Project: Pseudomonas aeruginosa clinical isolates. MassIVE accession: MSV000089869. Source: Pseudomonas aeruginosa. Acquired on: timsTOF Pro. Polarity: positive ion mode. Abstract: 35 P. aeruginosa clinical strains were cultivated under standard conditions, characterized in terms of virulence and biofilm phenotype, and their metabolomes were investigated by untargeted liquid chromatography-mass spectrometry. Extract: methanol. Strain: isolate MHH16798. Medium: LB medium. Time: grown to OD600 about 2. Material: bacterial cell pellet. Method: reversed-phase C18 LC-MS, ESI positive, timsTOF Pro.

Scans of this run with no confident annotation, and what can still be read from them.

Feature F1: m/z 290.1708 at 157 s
Abundant (over 30%): 72.0804 [C4H10N+] | Less abundant (10 to 30%): 143.1176 [C7H15N2O+ (loss of C5H9NO4)], 120.0653 [C4H10NO3+ (loss of C8H14N2O2)], 86.0965 [C5H12N+], 191.1023 [C7H15N2O4+ (loss of C5H9NO)], 173.0920 [C7H13N2O3+ (loss of C5H11NO2)], 55.0539 [C4H7+] | Low abundance (up to 10%): 171.1133 [C8H15N2O2+ (loss of C4H9NO3)], 157.1335 [C8H17N2O+ (loss of C4H7NO4)], 130.0496 [C5H8NO3+ (loss of C7H16N2O2)], 74.0602 [C3H8NO+], 84.0805 [C5H10N+], 56.0491 [C3H6N+], 73.0834, 84.0440, 172.1180, 177.0868, 69.0696
Annotation: [M+H]+ of C12H23N3O5; a weak lead is Val-Ala-Thr, CC(NC(=O)C(N)C(C)C)C(=O)NC(C(=O)O)C(C)O or something close to it.
Candidates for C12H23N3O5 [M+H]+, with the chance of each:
Val-Ala-Thr, CC(NC(=O)C(N)C(C)C)C(=O)NC(C(=O)O)C(C)O: 0.56
Ala-Val-Thr, CC(N)C(=O)NC(C(=O)NC(C(=O)O)C(C)O)C(C)C: 0.03
other: 0.41

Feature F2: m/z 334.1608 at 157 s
Abundant (over 30%): 159.1129 [C7H15N2O2+ (loss of C6H9NO5)], 72.0804 [C4H10N+] | Less abundant (10 to 30%): 60.0440 [C2H6NO+], 84.0440 [C4H6NO+], 148.0599 [C5H10NO4+ (loss of C8H14N2O3)], 187.1076 [C8H15N2O3+ (loss of C5H9NO4)] | Low abundance (up to 10%): 55.0535 [C4H7+], 102.0551 [C4H8NO2+], 73.0834, 120.0645, 130.0499 [C5H8NO3+], 105.0658 [C3H9N2O2+], 86.0955 [C5H12N+], 114.0920 [C6H12NO+], 87.0540, 160.1163, 247.1286, 183.1135, 191.0852, 85.0478, 68.0494, 110.0717, 215.1032, 133.0614, 70.0278, 173.1299
Annotation: [M+H]+ of C13H23N3O7; a weak lead is Ser-Val-Glu, CC(C)C(NC(=O)C(N)CO)C(=O)NC(CCC(=O)O)C(=O)O or something close to it. Likely class: Polypeptides.
Candidates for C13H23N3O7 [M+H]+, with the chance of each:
Ser-Val-Glu, CC(C)C(NC(=O)C(N)CO)C(=O)NC(CCC(=O)O)C(=O)O: 0.56
other: 0.44

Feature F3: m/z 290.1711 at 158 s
Abundant (over 30%): 72.0803 [C4H10N+], 143.1183 [C7H15N2O+ (loss of C5H9NO4)] | Less abundant (10 to 30%): 86.0959 [C5H12N+], 173.0921 [C7H13N2O3+ (loss of C5H11NO2)], 55.0539 [C4H7+], 120.0665 [C4H10NO3+ (loss of C8H14N2O2)], 171.1129 [C8H15N2O2+ (loss of C4H9NO3)], 191.1028 [C7H15N2O4+ (loss of C5H9NO)] | Low abundance (up to 10%): 157.1332 [C8H17N2O+ (loss of C4H7NO4)], 74.0603 [C3H8NO+], 130.0500 [C5H8NO3+ (loss of C7H16N2O2)], 84.0809 [C5H10N+], 73.0841, 69.0697 [C5H9+], 177.0868, 84.0445, 102.0563, 70.0653, 144.1212, 56.0488, 57.0565, 56.0568, 159.0747
Annotation: [M+H]+ of C12H23N3O5; a weak lead is Val-Ala-Thr, CC(NC(=O)C(N)C(C)C)C(=O)NC(C(=O)O)C(C)O or something close to it.
Candidates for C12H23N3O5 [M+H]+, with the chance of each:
Val-Ala-Thr, CC(NC(=O)C(N)C(C)C)C(=O)NC(C(=O)O)C(C)O: 0.56
Ala-Val-Thr, CC(N)C(=O)NC(C(=O)NC(C(=O)O)C(C)O)C(C)C: 0.03
other: 0.41

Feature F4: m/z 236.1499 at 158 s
Abundant (over 30%): 84.0804 [C5H10N+ (loss of C6H8N4O)], 70.0647 [C4H8N+ (loss of C7H10N4O)], 84.0438 [C4H6NO+ (loss of C7H12N4)] | Less abundant (10 to 30%): 129.1021 [C6H13N2O+ (loss of C5H5N3)], 72.0808 [C4H10N+ (loss of C7H8N4O)], 56.0490 [C3H6N+ (loss of C8H12N4O)], 91.0547 [C7H7+ (loss of C4H11N5O)], 136.0760 [C8H10NO+ (loss of C3H8N4)] | Low abundance (up to 10%): 85.0841, 130.0499, 119.0499 [C8H7O+ (loss of C3H11N5)], 55.0537 [C4H7+ (loss of C7H11N5O)], 71.0682, 110.0715, 138.1275, 86.0957, 130.1053, 111.0919
Annotation: Ion formula probably C11H18N5O+. Another ion of the same compound would help confirm this.

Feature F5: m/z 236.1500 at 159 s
Abundant (over 30%): 84.0803 [C5H10N+ (loss of C6H8N4O)], 70.0647 [C4H8N+ (loss of C7H10N4O)] | Less abundant (10 to 30%): 84.0441 [C4H6NO+ (loss of C7H12N4)], 129.1023 [C6H13N2O+ (loss of C5H5N3)], 56.0491 [C3H6N+ (loss of C8H12N4O)], 72.0803 [C4H10N+ (loss of C7H8N4O)] | Low abundance (up to 10%): 91.0546 [C7H7+ (loss of C4H11N5O)], 136.0757 [C8H10NO+ (loss of C3H8N4)], 130.0503, 85.0838, 55.0539 [C4H7+ (loss of C7H11N5O)], 138.1282, 119.0491, 71.0681, 68.0489, 110.0721
Annotation: Ion formula probably C11H18N5O+. Another ion of the same compound would help confirm this.

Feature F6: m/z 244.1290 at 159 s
Abundant (over 30%): 70.0646 [C4H8N+ (loss of C6H10N2O4)] | Less abundant (10 to 30%): 84.0800 [C5H10N+ (loss of C5H8N2O4)], 72.0804 [C4H10N+ (loss of C6H8N2O4)], 86.0960 [C5H12N+ (loss of C5H6N2O4)], 147.0771 [C5H11N2O3+ (loss of C5H7NO)] | Low abundance (up to 10%): 129.1035, 56.0501 [C3H6N+ (loss of C7H12N2O4)], 130.0499 [C5H8NO3+ (loss of C5H10N2O)], 84.0440 [C4H6NO+ (loss of C6H12N2O3)], 116.0704 [C5H10NO2+ (loss of C5H8N2O2)], 115.0862 [C5H11N2O+ (loss of C5H7NO3)], 106.0500 [C3H8NO3+ (loss of C7H10N2O)], 74.0591, 98.0266, 244.1287 [C10H18N3O4+ (precursor)], 101.0701, 55.0534, 157.1036, 111.0933, 56.0576, 164.1101, 145.0967, 185.0926, 71.0611, 132.0591, 155.9977, 227.1025, 60.0445
Annotation: [M+H]+ of C10H17N3O4; probably Pro-Gln, NC(=O)CCC(NC(=O)C1CCCN1)C(=O)O or a near isomer. Likely class: Carboxylic acids and derivatives.
Candidates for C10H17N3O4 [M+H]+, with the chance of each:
Pro-Gln, NC(=O)CCC(NC(=O)C1CCCN1)C(=O)O: 0.18
other: 0.82

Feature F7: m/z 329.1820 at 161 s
Abundant (over 30%): 70.0647 [C4H8N+], 230.1137 [C9H16N3O4+ (loss of C5H9NO)] | Less abundant (10 to 30%): 72.0801 [C4H10N+], 213.0862 [C9H13N2O4+ (loss of C5H12N2O)], 133.0604 [C4H9N2O3+ (loss of C10H16N2O2)], 231.1174 | Low abundance (up to 10%): 84.0800 [C5H10N+], 169.1328 [C9H17N2O+ (loss of C5H8N2O4)], 110.0715 [C5H8N3+], 86.0954, 185.0907, 55.0538 [C4H7+], 84.0450 [C4H6NO+], 329.1846 [C14H25N4O5+ (precursor)], 232.1168, 71.0676, 128.0919, 56.0481, 155.0841, 212.1018, 197.1265, 127.0883, 98.9842, 136.0637
Annotation: [M+H]+ of C14H24N4O5; a weak lead is Val-Pro-Asn, CC(C)C(N)C(=O)N1CCCC1C(=O)NC(CC(N)=O)C(=O)O or something close to it.
Candidates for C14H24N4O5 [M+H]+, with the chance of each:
Val-Pro-Asn, CC(C)C(N)C(=O)N1CCCC1C(=O)NC(CC(N)=O)C(=O)O: 0.51
other: 0.49

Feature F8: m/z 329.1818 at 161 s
Abundant (over 30%): 70.0647 [C4H8N+], 230.1143 [C9H16N3O4+ (loss of C5H9NO)] | Less abundant (10 to 30%): 72.0803 [C4H10N+], 231.1150 | Low abundance (up to 10%): 213.0882, 84.0800 [C5H10N+], 133.0604 [C4H9N2O3+ (loss of C10H16N2O2)], 169.1322, 71.0681, 55.0537 [C4H7+], 197.1264, 98.0603, 86.0962, 198.0765, 156.0849, 136.0610, 212.0988, 127.0861, 116.0710, 87.0556, 129.1020
Annotation: [M+H]+ of C14H24N4O5; a weak lead is Val-Pro-Asn, CC(C)C(N)C(=O)N1CCCC1C(=O)NC(CC(N)=O)C(=O)O or something close to it.
Candidates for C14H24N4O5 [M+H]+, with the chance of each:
Val-Pro-Asn, CC(C)C(N)C(=O)N1CCCC1C(=O)NC(CC(N)=O)C(=O)O: 0.51
other: 0.49

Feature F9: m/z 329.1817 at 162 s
Abundant (over 30%): 70.0648 [C4H8N+], 230.1137 [C9H16N3O4+ (loss of C5H9NO)] | Less abundant (10 to 30%): 72.0804 [C4H10N+] | Low abundance (up to 10%): 213.0870 [C9H13N2O4+ (loss of C5H12N2O)], 55.0537 [C4H7+], 231.1166, 169.1331 [C9H17N2O+ (loss of C5H8N2O4)], 71.0683, 133.0622, 155.0800, 197.1309, 136.0613, 84.0801, 215.1037, 87.0543
Annotation: [M+H]+ of C14H24N4O5; a weak lead is Val-Pro-Asn, CC(C)C(N)C(=O)N1CCCC1C(=O)NC(CC(N)=O)C(=O)O or something close to it.
Candidates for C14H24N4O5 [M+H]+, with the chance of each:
Val-Pro-Asn, CC(C)C(N)C(=O)N1CCCC1C(=O)NC(CC(N)=O)C(=O)O: 0.52
other: 0.48

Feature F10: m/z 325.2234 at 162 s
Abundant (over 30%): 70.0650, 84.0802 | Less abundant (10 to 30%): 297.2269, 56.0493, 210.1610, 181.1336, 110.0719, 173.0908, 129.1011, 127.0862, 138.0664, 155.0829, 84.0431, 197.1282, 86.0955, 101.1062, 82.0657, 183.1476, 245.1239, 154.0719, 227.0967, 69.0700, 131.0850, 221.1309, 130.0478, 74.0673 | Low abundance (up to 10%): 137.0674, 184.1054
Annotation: Small ions: 138.0664 C6H8N3O+, 131.0850 C10H11+, 84.0802 C5H10N+, 82.0657 C5H8N+, 70.0650 C4H8N+, 69.0700 C5H9+, 56.0493 C3H6N+. Candidate ion formulas, none certain: C16H29N4O3+ (score 0.21, explains 58%). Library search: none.

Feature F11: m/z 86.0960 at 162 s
Abundant (over 30%): 69.0691 [C5H9+ (loss of NH3)], 86.0963 [C5H12N+ (precursor)], 56.0495 [C3H6N+ (loss of C2H6)], 72.0750, 70.9883, 58.0641 [C3H8N+ (loss of C2H4)] | Less abundant (10 to 30%): 69.0776
Annotation: Ion formula probably C5H12N+. Possibly formed in the source.

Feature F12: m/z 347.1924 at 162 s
Abundant (over 30%): 152.0568, 86.0959 [C5H12N+], 135.0298, 187.1440 [C9H19N2O2+ (loss of C5H8N2O4)] | Less abundant (10 to 30%): 84.0437 [C4H6NO+], 110.0355 [C4H4N3O+], 147.0765 [C5H11N2O3+], 234.1085 [C8H16N3O5+ (loss of C6H11NO)], 131.1176 [C6H15N2O+], 60.0439 [C2H6NO+], 217.0832 | Low abundance (up to 10%): 216.0972 [C8H14N3O4+ (loss of C6H13NO2)], 153.0589, 130.0503 [C5H8NO3+], 199.0712 [C8H11N2O4+ (loss of C6H16N2O2)], 133.0608 [C4H9N2O3+], 74.0587, 69.0688, 101.0717 [C4H9N2O+], 173.1277 [C8H17N2O2+ (loss of C6H10N2O4)], 98.9852, 106.0493 [C3H8NO3+], 208.0954, 84.0807, 136.0311, 87.0989, 74.0228, 70.0653
Annotation: C14H27N4O6+; most likely C14H26N4O6 as [M+H]+. No structure assigned.
Candidates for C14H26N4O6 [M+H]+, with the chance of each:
Ile-Ser-Gln, CCC(C)C(N)C(=O)NC(CO)C(=O)NC(CCC(N)=O)C(=O)O: 0.15
other: 0.85

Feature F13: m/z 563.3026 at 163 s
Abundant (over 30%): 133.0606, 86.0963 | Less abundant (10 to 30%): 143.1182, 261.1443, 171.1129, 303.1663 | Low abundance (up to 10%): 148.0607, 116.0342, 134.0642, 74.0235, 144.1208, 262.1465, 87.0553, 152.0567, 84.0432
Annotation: Small ions: 171.1129 C8H15N2O2+, 148.0607 C5H10NO4+, 143.1182 C7H15N2O+, 86.0963 C5H12N+. Candidate ion formulas, none certain: C23H43N6O10+ (score 0.09, explains 89%). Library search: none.

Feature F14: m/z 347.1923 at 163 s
Abundant (over 30%): 152.0567, 86.0961 [C5H12N+], 135.0299 [C5H3N4O+], 187.1446 [C9H19N2O2+ (loss of C5H8N2O4)] | Less abundant (10 to 30%): 131.1182 [C6H15N2O+], 234.1077 [C8H16N3O5+ (loss of C6H11NO)], 84.0443 [C4H6NO+], 217.0821 [C8H13N2O5+ (loss of C6H14N2O)], 216.0980 [C8H14N3O4+ (loss of C6H13NO2)], 110.0354 [C4H4N3O+], 136.0627 [C7H8N2O+•] | Low abundance (up to 10%): 60.0443 [C2H6NO+], 242.1499 [C11H20N3O3+ (loss of C3H7NO3)], 153.0592, 130.0500 [C5H8NO3+], 133.0605 [C4H9N2O3+], 74.0600 [C3H8NO+], 56.0486 [C3H6N+], 83.0604 [C4H7N2+], 87.0992, 147.0761 [C5H11N2O3+], 214.1548 [C10H20N3O2+ (loss of C4H7NO4)], 84.0803 [C5H10N+], 72.0797, 101.0710, 97.0645, 225.1231, 129.1025
Annotation: C14H27N4O6+; most likely C14H26N4O6 as [M+H]+. No structure assigned.
Candidates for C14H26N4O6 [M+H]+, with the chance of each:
Leu-Gln-Ser, CC(C)CC(N)C(=O)NC(CCC(N)=O)C(=O)NC(CO)C(=O)O: 0.36
Ile-Gln-Ser, CCC(C)C(N)C(=O)NC(CCC(N)=O)C(=O)NC(CO)C(=O)O: 0.09
other: 0.55

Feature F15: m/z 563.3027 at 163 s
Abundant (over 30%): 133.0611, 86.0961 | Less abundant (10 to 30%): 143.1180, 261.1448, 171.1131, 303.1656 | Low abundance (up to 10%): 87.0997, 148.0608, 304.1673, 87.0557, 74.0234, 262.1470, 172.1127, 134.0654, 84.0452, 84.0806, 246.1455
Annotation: Small ions: 171.1131 C8H15N2O2+, 148.0608 C5H10NO4+, 143.1180 C7H15N2O+, 87.0557 C3H7N2O+, 86.0961 C5H12N+. Candidate ion formulas, none certain: C23H43N6O10+ (score 0.09, explains 90%). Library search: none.

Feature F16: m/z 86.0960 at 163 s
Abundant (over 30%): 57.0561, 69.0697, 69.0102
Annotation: Ion formula C5H12N+; adduct and structure open. A better scan would help confirm this.

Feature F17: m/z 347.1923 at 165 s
Abundant (over 30%): 86.0960 [C5H12N+] | Less abundant (10 to 30%): 131.1180 [C6H15N2O+], 136.0617, 84.0438 [C4H6NO+], 152.0569, 217.0814 [C8H13N2O5+ (loss of C6H14N2O)], 216.0979 [C8H14N3O4+ (loss of C6H13NO2)] | Low abundance (up to 10%): 234.1073, 242.1507 [C11H20N3O3+ (loss of C3H7NO3)], 106.0498 [C3H8NO3+], 101.0714 [C4H9N2O+], 208.0964 [C11H14NO3+ (loss of C3H13N3O3)], 225.1232 [C11H17N2O3+ (loss of C3H10N2O3)], 87.0996, 135.0300 [C5H3N4O+], 83.0595 [C4H7N2+], 60.0441, 187.1431, 119.0357, 56.0490, 199.0710, 214.1561, 197.1282, 88.0388, 132.1202, 218.0846
Annotation: [M+H]+ of C14H26N4O6; a weak lead is Leu-Gln-Ser, CC(C)CC(N)C(=O)NC(CCC(N)=O)C(=O)NC(CO)C(=O)O or something close to it.
Candidates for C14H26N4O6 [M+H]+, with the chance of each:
Leu-Gln-Ser, CC(C)CC(N)C(=O)NC(CCC(N)=O)C(=O)NC(CO)C(=O)O: 0.36
Ile-Gln-Ser, CCC(C)C(N)C(=O)NC(CCC(N)=O)C(=O)NC(CO)C(=O)O: 0.09
other: 0.55

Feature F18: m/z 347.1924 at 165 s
Abundant (over 30%): 86.0959 [C5H12N+], 131.1181 [C6H15N2O+] | Less abundant (10 to 30%): 136.0614 [C4H10NO4+], 84.0440 [C4H6NO+], 216.0976 [C8H14N3O4+ (loss of C6H13NO2)], 217.0822 [C8H13N2O5+ (loss of C6H14N2O)], 152.0568 | Low abundance (up to 10%): 234.1082 [C8H16N3O5+ (loss of C6H11NO)], 208.0973 [C11H14NO3+ (loss of C3H13N3O3)], 87.0990, 106.0495 [C3H8NO3+], 225.1231 [C11H17N2O3+ (loss of C3H10N2O3)], 119.0357 [C5H3N4+], 101.0707 [C4H9N2O+], 83.0599, 242.1530, 214.1546, 56.0489, 70.0636, 130.0500, 199.0719, 60.0435, 135.0302
Annotation: [M+H]+ of C14H26N4O6; a weak lead is Leu-Gln-Ser, CC(C)CC(N)C(=O)NC(CCC(N)=O)C(=O)NC(CO)C(=O)O or something close to it.
Candidates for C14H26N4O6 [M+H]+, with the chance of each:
Leu-Gln-Ser, CC(C)CC(N)C(=O)NC(CCC(N)=O)C(=O)NC(CO)C(=O)O: 0.36
Ile-Gln-Ser, CCC(C)C(N)C(=O)NC(CCC(N)=O)C(=O)NC(CO)C(=O)O: 0.09
other: 0.55

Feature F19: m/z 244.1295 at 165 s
Abundant (over 30%): 84.0805 [C5H10N+ (loss of C5H8N2O4)], 70.0283 [C3H4NO+ (loss of C7H14N2O3)], 86.0962 [C5H12N+ (loss of C5H6N2O4)], 70.0654 [C4H8N+ (loss of C6H10N2O4)], 147.0752 | Less abundant (10 to 30%): 84.0448 [C4H6NO+ (loss of C6H12N2O3)], 200.1258, 120.0801 [C8H10N+ (loss of C2H8N2O4)], 194.0860, 154.0568, 82.0671, 102.0581, 213.1344, 91.0173, 130.0872 [C6H12NO2+ (loss of C4H6N2O2)], 175.1202, 129.1024 [C6H13N2O+ (loss of C4H5NO3)], 87.0627, 74.0253, 183.2113, 88.0369, 130.0517 [C8H6N2+•], 170.0496, 73.0837, 74.0607 [C3H8NO+ (loss of C7H10N2O3)], 57.0431, 111.0552 [C5H7N2O+ (loss of C5H11NO3)], 165.0771
Annotation: C10H18N3O4+; most likely C10H17N3O4 as [M+H]+. No structure assigned. A better scan would help confirm this.
